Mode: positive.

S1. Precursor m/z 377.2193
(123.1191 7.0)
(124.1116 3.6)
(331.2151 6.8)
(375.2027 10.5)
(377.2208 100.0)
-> Best ion formula, uncertain: C24H29N2O2+. This scan alone may not settle the call. Retention 300 s.

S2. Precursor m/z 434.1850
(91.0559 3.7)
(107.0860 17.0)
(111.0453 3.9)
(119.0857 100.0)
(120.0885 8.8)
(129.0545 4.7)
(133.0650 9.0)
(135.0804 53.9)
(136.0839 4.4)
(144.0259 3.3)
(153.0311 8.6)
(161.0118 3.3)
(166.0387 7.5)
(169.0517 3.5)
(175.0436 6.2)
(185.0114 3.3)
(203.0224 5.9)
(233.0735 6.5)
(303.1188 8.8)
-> Fragments with one fitting formula: 119.0857 C9H11+, 107.0860 C8H11+. No formula scored well. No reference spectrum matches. Retention 343 s.

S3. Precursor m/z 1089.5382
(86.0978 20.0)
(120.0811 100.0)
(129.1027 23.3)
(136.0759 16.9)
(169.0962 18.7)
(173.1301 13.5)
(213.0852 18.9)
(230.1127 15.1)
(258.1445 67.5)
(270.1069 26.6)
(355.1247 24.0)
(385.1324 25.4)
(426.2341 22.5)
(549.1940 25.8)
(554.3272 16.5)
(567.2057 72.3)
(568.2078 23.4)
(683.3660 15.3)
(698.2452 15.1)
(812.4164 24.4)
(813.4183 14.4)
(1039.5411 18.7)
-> Fragments with one fitting formula: 129.1027 C6H13N2O+, 120.0811 C8H10N+. Possible markers: 120.0811 (phenylalanine immonium). No formula scored well. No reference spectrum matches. Retention 301 s.

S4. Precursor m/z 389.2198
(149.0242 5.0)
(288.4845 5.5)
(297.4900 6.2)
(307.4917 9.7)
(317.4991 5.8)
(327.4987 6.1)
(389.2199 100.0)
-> Best ion formula, uncertain: C23H30N2NaO2+. This scan alone may not settle the call. Retention 320 s.

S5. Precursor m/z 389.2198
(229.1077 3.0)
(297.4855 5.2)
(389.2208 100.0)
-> Best ion formula, uncertain: C23H30N2NaO2+. This scan alone may not settle the call. Retention 321 s.

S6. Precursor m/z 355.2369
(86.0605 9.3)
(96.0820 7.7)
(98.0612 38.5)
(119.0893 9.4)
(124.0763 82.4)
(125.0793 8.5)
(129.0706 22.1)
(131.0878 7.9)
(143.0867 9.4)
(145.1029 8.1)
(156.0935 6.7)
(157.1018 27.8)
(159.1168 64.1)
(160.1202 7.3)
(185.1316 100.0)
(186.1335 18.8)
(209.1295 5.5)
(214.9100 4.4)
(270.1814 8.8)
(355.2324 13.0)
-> Best ion formula, uncertain: C22H31N2O2+. Retention 307 s.
Peak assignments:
- 209.1295: C11H17N2O2+
- 185.1316: C14H17+
- 159.1168: C12H15+
- 157.1018: C12H13+
- 143.0867: C11H11+
- 129.0706: C10H9+
- 124.0763: C7H10NO+
- 98.0612: C5H8NO+
- 86.0605: C4H8NO+

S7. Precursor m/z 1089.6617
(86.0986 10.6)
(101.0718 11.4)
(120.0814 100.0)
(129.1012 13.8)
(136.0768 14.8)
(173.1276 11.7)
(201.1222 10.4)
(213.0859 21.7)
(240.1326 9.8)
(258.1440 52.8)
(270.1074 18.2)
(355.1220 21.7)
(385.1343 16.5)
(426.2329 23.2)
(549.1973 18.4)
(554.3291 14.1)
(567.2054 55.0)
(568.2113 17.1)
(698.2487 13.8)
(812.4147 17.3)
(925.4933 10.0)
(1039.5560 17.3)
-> Fragments with one fitting formula: 136.0768 C8H10NO+, 120.0814 C8H10N+, 101.0718 C4H9N2O+. Possible markers: 120.0814 (phenylalanine immonium). No formula scored well. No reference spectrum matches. Retention 301 s.

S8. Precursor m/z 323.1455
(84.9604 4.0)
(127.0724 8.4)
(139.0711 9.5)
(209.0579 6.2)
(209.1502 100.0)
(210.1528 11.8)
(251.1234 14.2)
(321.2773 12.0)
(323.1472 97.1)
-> Best ion formula, uncertain: C15H24NaO6+. This scan alone may not settle the call. Retention 324 s.
Peak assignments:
- 323.1472: C15H24NaO6+ precursor
- 209.1502: C11H22NaO2+
- 127.0724: C5H12NaO2+

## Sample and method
Source: Mus musculus
Instrument: impact
Preparation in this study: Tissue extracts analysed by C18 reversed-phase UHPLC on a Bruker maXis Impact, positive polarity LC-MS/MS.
Sample: material: vagina; method: C18 RP-UHPLC positive maXis Impact; treatment: GBS colonization
Keywords: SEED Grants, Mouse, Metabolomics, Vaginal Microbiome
